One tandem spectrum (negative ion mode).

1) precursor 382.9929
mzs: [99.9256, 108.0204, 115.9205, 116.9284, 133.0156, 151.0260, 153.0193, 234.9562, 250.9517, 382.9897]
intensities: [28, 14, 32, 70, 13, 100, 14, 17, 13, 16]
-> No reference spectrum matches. No confident formula. Precursor loses C5H8O4 to 250.9517. Fragments with one fitting formula: 108.0204 C4H2N3O-.
